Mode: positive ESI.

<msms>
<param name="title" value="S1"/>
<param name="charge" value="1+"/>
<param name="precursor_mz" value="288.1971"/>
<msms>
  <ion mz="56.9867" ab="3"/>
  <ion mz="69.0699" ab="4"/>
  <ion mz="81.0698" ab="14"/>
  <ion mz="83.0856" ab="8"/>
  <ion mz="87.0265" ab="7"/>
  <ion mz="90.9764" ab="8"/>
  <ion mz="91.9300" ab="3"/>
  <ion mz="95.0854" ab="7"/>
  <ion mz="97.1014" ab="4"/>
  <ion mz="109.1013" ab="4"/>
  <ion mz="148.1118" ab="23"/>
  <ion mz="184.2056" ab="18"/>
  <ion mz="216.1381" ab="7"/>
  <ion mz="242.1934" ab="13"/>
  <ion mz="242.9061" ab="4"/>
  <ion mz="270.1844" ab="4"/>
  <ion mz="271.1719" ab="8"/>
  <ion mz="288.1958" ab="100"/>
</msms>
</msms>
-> Losses from the precursor: NH3 to 271.1719. Low-mass fragments fit 148.1118 C10H14N+, 109.1013 C8H13+, 97.1014 C7H13+, 95.0854 C7H11+, 83.0856 C6H11+, 81.0698 C6H9+, 69.0699 C5H9+. Retention time: 330 s.

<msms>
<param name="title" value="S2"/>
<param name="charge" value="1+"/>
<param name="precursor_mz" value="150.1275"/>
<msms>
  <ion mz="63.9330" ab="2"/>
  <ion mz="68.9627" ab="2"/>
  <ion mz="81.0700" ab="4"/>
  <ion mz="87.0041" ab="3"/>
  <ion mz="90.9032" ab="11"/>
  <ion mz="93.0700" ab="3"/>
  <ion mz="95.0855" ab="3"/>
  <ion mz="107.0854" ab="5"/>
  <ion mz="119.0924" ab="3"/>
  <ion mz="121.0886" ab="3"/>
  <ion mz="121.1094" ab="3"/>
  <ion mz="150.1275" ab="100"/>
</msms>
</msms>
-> Ion formula C10H16N+; adduct and structure open. Retention time: 325 s.

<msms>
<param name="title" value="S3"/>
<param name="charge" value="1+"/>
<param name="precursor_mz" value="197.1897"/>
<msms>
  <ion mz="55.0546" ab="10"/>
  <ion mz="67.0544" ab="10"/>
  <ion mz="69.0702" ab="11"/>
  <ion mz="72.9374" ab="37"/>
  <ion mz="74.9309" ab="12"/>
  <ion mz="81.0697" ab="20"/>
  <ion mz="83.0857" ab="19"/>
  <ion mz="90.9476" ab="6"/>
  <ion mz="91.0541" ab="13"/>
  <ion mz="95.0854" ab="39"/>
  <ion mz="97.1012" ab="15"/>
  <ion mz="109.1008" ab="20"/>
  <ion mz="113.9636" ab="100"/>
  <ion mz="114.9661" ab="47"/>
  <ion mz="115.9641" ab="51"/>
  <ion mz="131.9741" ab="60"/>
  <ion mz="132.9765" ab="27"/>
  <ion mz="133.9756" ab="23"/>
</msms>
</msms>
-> Ion formula C13H25O+; adduct and structure open. Another ion of the same compound would help confirm this. Much of the strong signal is not assigned to this ion. Retention time: 330 s.

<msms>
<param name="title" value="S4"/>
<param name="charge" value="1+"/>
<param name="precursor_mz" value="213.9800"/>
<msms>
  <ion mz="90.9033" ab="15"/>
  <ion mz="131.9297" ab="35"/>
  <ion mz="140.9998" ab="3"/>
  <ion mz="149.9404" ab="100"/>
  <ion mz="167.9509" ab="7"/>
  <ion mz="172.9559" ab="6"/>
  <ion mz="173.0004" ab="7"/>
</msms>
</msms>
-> Reads as inorganic or metal-containing ion. Retention time: 330 s.

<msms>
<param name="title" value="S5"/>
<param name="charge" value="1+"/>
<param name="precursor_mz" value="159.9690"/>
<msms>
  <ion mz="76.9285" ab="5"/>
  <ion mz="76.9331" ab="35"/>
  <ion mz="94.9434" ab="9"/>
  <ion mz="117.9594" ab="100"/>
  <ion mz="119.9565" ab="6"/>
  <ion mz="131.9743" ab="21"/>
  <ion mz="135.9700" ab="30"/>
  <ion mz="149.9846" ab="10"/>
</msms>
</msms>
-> Reads as inorganic or metal-containing ion. Retention time: 324 s.

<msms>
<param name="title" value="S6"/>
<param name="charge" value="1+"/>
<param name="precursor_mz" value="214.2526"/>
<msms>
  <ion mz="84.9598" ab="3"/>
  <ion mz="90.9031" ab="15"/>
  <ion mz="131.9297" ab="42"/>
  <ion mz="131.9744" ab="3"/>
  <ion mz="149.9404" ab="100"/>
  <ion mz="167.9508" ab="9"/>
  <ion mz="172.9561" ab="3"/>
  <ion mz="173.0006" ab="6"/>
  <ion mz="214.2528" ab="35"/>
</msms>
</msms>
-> Best ion formula, uncertain: C14H32N+. Much of the strong signal is not assigned to this ion. Retention time: 326 s.

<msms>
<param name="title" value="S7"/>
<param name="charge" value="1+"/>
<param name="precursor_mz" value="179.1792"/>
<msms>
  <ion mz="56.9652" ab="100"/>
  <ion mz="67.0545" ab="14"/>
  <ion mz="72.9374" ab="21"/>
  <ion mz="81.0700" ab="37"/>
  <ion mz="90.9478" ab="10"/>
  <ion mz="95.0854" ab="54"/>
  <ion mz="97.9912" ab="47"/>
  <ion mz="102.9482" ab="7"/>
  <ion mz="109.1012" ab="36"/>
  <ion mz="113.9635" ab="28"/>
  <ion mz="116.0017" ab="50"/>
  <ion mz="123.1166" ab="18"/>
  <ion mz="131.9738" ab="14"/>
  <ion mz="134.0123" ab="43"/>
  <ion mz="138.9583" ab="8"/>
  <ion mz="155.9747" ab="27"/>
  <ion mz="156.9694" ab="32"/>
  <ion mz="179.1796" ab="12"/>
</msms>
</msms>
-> Ion formula C13H23+; adduct and structure open. This scan alone may not settle the call. Much of the strong signal is not assigned to this ion. Retention time: 331 s.

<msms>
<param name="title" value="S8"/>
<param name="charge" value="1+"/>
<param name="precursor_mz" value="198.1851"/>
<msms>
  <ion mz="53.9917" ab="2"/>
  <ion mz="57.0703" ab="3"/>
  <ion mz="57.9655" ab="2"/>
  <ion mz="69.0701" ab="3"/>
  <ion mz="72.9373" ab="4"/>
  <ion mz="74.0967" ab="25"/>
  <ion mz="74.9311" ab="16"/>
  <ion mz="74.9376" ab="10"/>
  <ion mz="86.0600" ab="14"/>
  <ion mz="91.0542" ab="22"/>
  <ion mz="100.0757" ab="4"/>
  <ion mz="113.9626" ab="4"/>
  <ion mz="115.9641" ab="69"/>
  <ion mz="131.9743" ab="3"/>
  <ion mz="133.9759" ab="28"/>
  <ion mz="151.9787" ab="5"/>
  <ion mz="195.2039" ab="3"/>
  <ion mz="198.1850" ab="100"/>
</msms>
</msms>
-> Ion formula C12H24NO+; adduct and structure open. This scan alone may not settle the call. Retention time: 329 s.

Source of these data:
Source: Homo sapiens
Instrument: Q Exactive
Sampling clock time: 23:15
Material: blood plasma
Extract: methanol-water (4:1)
Time: Visit1
Method: C18 positive mode Q Exactive
Clinical group: sleep deprivation
Dataset: ONR Primary - Human-Plasma
MassIVE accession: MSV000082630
